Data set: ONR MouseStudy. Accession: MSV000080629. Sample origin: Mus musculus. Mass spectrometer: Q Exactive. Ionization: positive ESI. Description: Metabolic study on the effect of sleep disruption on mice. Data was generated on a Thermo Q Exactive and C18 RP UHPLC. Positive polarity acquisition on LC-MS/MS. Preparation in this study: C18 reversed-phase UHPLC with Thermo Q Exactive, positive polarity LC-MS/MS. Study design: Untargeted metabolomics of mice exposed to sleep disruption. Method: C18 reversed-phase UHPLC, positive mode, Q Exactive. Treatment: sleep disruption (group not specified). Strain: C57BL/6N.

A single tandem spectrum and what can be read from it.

{"spectrum": "S1", "parent_mz": 650.3889, "z": "1+", "rt_s": 292, "data": [[337.2339, 100], [439.3204, 59, "C29H43O3+"], [335.2185, 56], [411.3255, 56, "C28H43O2+"], [336.2226, 35], [161.1326, 32, "C12H17+"], [175.1481, 30, "C13H19+"], [457.3292, 30, "C29H45O4+"], [393.3149, 25, "C28H41O+"], [201.1640, 24, "C15H21+"], [219.1744, 21, "C15H23O+"], [121.1012, 20], [440.3230, 20], [163.1479, 19, "C12H19+"], [338.2340, 19, "C19H32NO4+"], [187.1486, 17, "C14H19+"], [95.0857, 17, "C7H11+"], [109.1012, 16, "C8H13+"], [147.1169, 16, "C11H15+"], [203.1804, 16, "C15H23+"], [412.3296, 16], [133.1011, 16, "C10H13+"]]}
Call: Ion formula probably C35H56NO10+. A better scan would help confirm this.
